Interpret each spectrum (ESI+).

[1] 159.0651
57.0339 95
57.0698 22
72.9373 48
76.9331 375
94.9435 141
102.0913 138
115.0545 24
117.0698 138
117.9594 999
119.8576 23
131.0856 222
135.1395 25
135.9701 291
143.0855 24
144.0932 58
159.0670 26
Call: Reads as inorganic or metal-containing ion. A better scan would help confirm this. RT 6.2 min.

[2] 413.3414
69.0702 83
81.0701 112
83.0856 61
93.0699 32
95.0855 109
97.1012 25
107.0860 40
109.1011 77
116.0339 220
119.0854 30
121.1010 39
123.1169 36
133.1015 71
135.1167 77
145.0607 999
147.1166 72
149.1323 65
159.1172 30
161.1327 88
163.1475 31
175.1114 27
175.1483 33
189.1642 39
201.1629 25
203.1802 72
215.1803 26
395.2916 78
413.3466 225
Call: Ion formula C28H45O2+; adduct and structure open. A better scan would help confirm this. Much of the strong signal is not assigned to this ion. RT 6.3 min.

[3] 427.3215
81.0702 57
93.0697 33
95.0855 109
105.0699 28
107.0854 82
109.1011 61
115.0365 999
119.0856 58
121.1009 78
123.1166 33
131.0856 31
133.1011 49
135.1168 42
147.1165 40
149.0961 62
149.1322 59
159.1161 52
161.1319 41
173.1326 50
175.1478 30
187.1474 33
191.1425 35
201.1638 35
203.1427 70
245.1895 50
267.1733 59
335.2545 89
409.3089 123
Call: Ion formula C28H43O3+; adduct and structure open. A better scan would help confirm this. RT 6.3 min.

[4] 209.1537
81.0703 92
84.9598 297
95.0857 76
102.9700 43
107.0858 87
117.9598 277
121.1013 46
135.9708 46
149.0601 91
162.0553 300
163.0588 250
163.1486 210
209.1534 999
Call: Ion formula C13H21O2+; adduct and structure open. A better scan would help confirm this. RT 6.3 min.

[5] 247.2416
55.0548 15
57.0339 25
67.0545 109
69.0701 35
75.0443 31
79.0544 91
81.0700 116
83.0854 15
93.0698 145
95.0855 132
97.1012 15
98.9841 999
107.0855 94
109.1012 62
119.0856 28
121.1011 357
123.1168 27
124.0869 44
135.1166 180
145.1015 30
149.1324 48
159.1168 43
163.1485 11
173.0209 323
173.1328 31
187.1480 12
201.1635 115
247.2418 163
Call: Ion formula C18H31+; adduct and structure open. Much of the strong signal is not assigned to this ion. RT 6.4 min.

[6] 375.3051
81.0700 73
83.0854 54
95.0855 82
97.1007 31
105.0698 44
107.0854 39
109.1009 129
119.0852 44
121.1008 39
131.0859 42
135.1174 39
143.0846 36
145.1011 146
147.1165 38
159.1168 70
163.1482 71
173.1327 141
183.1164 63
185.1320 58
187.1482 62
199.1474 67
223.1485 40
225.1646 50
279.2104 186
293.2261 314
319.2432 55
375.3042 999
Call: Best ion formula, uncertain: C28H39+. This ion alone may not settle the call. RT 6.1 min.
Peak assignments: m/z 375.3042 C28H39+ (precursor) | m/z 319.2432 C24H31+ (loss of C4H8) | m/z 293.2261 C22H29+ (loss of C6H10) | m/z 279.2104 C21H27+ (loss of C7H12) | m/z 225.1646 C17H21+ | m/z 223.1485 C17H19+ | m/z 199.1474 C15H19+ | m/z 187.1482 C14H19+ | m/z 185.1320 C14H17+ | m/z 183.1164 C14H15+ | m/z 173.1327 C13H17+ | m/z 163.1482 C12H19+ | m/z 159.1168 C12H15+ | m/z 147.1165 C11H15+ | m/z 145.1011 C11H13+ | m/z 143.0846 C11H11+ | m/z 135.1174 C10H15+ | m/z 131.0859 C10H11+ | m/z 121.1008 C9H13+ | m/z 119.0852 C9H11+ | m/z 109.1009 C8H13+ | m/z 107.0854 C8H11+ | m/z 105.0698 C8H9+ | m/z 97.1007 C7H13+ | m/z 95.0855 C7H11+ | m/z 83.0854 C6H11+ | m/z 81.0700 C6H9+

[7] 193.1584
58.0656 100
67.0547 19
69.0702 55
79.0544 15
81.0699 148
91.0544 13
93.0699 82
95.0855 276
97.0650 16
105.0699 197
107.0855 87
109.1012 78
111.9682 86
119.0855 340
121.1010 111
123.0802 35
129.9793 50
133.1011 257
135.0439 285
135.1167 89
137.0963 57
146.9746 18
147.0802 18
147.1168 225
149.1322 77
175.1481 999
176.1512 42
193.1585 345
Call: Ion C13H21O+, likely [M+H]+ of C13H20O; structure open. RT 6.1 min.
Peak assignments: m/z 193.1585 C13H21O+ (precursor) | m/z 175.1481 C13H19+ (loss of H2O) | m/z 149.1322 C11H17+ (loss of C2H4O) | m/z 147.1168 C11H15+ (loss of C2H6O) | m/z 137.0963 C9H13O+ (loss of C4H8) | m/z 135.1167 C10H15+ (loss of C3H6O) | m/z 133.1011 C10H13+ (loss of C3H8O) | m/z 121.1010 C9H13+ (loss of C4H8O) | m/z 119.0855 C9H11+ (loss of C4H10O) | m/z 109.1012 C8H13+ (loss of C5H8O) | m/z 107.0855 C8H11+ (loss of C5H10O) | m/z 105.0699 C8H9+ (loss of C5H12O) | m/z 95.0855 C7H11+ (loss of C6H10O) | m/z 93.0699 C7H9+ | m/z 81.0699 C6H9+ | m/z 69.0702 C5H9+

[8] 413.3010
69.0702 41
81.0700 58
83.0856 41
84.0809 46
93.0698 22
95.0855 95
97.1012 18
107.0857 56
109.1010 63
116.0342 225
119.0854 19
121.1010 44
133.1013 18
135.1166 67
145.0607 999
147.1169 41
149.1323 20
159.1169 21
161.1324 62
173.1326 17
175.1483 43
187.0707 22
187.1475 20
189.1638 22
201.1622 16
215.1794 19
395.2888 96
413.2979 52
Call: Ion C22H41N2O5+, likely [M+H]+ of C22H40N2O5; structure open. Class: Carboxylic acids and derivatives. A better scan would help confirm this. RT 6.3 min.
Peak assignments: m/z 413.2979 C22H41N2O5+ (precursor) | m/z 395.2888 C22H39N2O4+ (loss of H2O) | m/z 175.1483 C13H19+ | m/z 161.1324 C12H17+ | m/z 147.1169 C11H15+ | m/z 145.0607 C5H9N2O3+ | m/z 135.1166 C10H15+ | m/z 121.1010 C9H13+ | m/z 116.0342 C4H6NO3+ | m/z 109.1010 C8H13+ | m/z 107.0857 C8H11+ | m/z 95.0855 C7H11+ | m/z 84.0809 C5H10N+ | m/z 83.0856 C6H11+ | m/z 81.0700 C6H9+ | m/z 69.0702 C5H9+

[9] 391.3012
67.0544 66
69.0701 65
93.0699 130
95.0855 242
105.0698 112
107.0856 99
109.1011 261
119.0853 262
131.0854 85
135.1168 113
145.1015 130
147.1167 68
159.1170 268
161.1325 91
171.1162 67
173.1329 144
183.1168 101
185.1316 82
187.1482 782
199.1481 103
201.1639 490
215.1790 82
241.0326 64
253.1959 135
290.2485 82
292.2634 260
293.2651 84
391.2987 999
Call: Best ion formula, uncertain: C28H39O+. RT 6.3 min.
Peak assignments: m/z 391.2987 C28H39O+ (precursor) | m/z 253.1959 C19H25+ | m/z 215.1790 C16H23+ | m/z 201.1639 C15H21+ | m/z 199.1481 C15H19+ | m/z 187.1482 C14H19+ | m/z 185.1316 C14H17+ | m/z 183.1168 C14H15+ | m/z 173.1329 C13H17+ | m/z 171.1162 C13H15+ | m/z 161.1325 C12H17+ | m/z 159.1170 C12H15+ | m/z 147.1167 C11H15+ | m/z 145.1015 C11H13+ | m/z 135.1168 C10H15+ | m/z 131.0854 C10H11+ | m/z 119.0853 C9H11+ | m/z 109.1011 C8H13+ | m/z 107.0856 C8H11+ | m/z 105.0698 C8H9+ | m/z 95.0855 C7H11+ | m/z 93.0699 C7H9+ | m/z 69.0701 C5H9+ | m/z 67.0544 C5H7+

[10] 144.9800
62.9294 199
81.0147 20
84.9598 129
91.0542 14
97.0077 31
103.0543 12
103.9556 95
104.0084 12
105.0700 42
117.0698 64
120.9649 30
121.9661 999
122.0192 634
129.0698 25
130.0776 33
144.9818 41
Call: Reads as inorganic or metal-containing ion. RT 6.2 min.

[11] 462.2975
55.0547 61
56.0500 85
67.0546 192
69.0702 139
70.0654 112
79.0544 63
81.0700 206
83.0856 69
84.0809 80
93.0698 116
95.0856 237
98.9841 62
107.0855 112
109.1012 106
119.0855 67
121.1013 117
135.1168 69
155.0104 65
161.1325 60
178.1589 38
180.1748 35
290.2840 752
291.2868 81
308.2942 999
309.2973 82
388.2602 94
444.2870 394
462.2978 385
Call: Probably LPE O-18:3, C23H44NO6P, as [M+H]+. RT 6.2 min.
Peak assignments: m/z 462.2978 C23H45NO6P+ (precursor) | m/z 444.2870 C23H43NO5P+ (loss of H2O) | m/z 388.2602 C20H39NO4P+ (loss of C3H6O2) | m/z 308.2942 C20H38NO+ | m/z 290.2840 C20H36N+ | m/z 161.1325 C12H17+ | m/z 155.0104 C3H8O5P+ | m/z 135.1168 C10H15+ | m/z 121.1013 C9H13+ | m/z 119.0855 C9H11+ | m/z 109.1012 C8H13+ | m/z 107.0855 C8H11+ | m/z 98.9841 H4O4P+ | m/z 95.0856 C7H11+ | m/z 93.0698 C7H9+ | m/z 84.0809 C5H10N+ | m/z 83.0856 C6H11+ | m/z 81.0700 C6H9+ | m/z 79.0544 C6H7+ | m/z 70.0654 C4H8N+ | m/z 69.0702 C5H9+ | m/z 67.0546 C5H7+ | m/z 56.0500 C3H6N+ | m/z 55.0547 C4H7+

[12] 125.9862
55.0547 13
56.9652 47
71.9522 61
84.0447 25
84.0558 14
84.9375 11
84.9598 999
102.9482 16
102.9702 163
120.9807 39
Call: Probably not a sample metabolite as such: calcium adduct ion, CaC3H4NO2+. RT 6.3 min.

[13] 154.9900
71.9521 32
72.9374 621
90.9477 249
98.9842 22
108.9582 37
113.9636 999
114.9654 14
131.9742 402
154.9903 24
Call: Reads as inorganic or metal-containing ion. RT 6.4 min.

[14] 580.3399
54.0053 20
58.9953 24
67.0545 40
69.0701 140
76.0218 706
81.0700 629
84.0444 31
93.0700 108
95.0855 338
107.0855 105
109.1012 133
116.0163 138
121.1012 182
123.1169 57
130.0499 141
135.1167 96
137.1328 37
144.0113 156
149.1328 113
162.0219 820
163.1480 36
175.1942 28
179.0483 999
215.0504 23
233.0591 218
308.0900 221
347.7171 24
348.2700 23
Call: Best ion formula, uncertain: C30H50N3O6S+. Class: Carboxylic acids and derivatives. RT 6.1 min.
Peak assignments: m/z 308.0900 C10H18N3O6S+ | m/z 162.0219 C5H8NO3S+ | m/z 149.1328 C11H17+ | m/z 144.0113 C5H6NO2S+ | m/z 135.1167 C10H15+ | m/z 130.0499 C5H8NO3+ | m/z 123.1169 C9H15+ | m/z 121.1012 C9H13+ | m/z 116.0163 C4H6NOS+ | m/z 109.1012 C8H13+ | m/z 107.0855 C8H11+ | m/z 95.0855 C7H11+ | m/z 93.0700 C7H9+ | m/z 81.0700 C6H9+ | m/z 76.0218 C2H6NS+ | m/z 69.0701 C5H9+ | m/z 67.0545 C5H7+

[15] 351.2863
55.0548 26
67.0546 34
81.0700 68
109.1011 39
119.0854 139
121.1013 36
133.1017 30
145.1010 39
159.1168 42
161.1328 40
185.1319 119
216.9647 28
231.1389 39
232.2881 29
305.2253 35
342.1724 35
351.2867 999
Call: Best ion formula, uncertain: C20H40NaO3+. A better scan would help confirm this. RT 6.1 min.
Structure candidates for C20H40O3 [M+Na]+, most likely first: Glycol stearate, CCCCCCCCCCCCCCCCCC(=O)OCCO: 14% | methyl 19-hydroxynonadecanoate, COC(=O)CCCCCCCCCCCCCCCCCCO: 5% | none of these: 81%
Peak assignments: m/z 351.2867 C20H40NaO3+ (precursor) | m/z 161.1328 C12H17+ | m/z 133.1017 C10H13+ | m/z 121.1013 C9H13+ | m/z 119.0854 C9H11+ | m/z 109.1011 C8H13+ | m/z 81.0700 C6H9+ | m/z 67.0546 C5H7+ | m/z 55.0548 C4H7+

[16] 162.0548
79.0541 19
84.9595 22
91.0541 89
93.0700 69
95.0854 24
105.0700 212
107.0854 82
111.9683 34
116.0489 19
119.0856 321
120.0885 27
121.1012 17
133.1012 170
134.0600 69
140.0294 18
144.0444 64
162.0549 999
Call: Ion C9H8NO2+, likely [M+H]+ of C9H7NO2; structure open. RT 6.3 min.

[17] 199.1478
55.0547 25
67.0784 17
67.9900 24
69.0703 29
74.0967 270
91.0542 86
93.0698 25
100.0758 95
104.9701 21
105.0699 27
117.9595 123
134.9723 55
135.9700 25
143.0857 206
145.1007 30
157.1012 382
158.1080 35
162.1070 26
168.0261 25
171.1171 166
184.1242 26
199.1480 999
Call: Best ion formula, uncertain: C15H19+. RT 6.2 min.
Peak assignments: m/z 199.1480 C15H19+ (precursor) | m/z 171.1171 C13H15+ (loss of C2H4) | m/z 157.1012 C12H13+ (loss of C3H6) | m/z 145.1007 C11H13+ (loss of C4H6) | m/z 143.0857 C11H11+ (loss of C4H8) | m/z 105.0699 C8H9+ (loss of C7H10) | m/z 93.0698 C7H9+ | m/z 91.0542 C7H7+ | m/z 69.0703 C5H9+ | m/z 55.0547 C4H7+

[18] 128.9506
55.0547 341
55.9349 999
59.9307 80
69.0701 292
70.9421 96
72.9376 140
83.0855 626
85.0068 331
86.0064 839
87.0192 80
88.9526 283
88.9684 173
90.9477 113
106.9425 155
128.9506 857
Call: Reads as inorganic or metal-containing ion. A better scan would help confirm this. RT 6.2 min.

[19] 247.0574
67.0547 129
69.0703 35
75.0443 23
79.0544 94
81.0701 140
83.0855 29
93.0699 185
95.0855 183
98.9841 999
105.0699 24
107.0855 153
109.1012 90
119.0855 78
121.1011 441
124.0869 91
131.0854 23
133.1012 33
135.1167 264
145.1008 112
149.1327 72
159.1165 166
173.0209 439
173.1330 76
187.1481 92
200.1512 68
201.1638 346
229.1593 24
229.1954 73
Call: Ion C6H16O8P+, likely [M+H]+ of C6H15O8P; structure open. RT 6.4 min.

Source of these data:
Species: Mus musculus
MS platform: Q Exactive
Sample: latitude and longitude as deposited: 42.06 N, 87.67 W; extract: methanol-water (1:1); material: stool; sleep: ad libitum; strain: C57BL/6N; time: surgery; treatment: BBS (control); method: C18 reverse phase, positive mode, Q Exactive
Dataset: ONR Primary - Stool
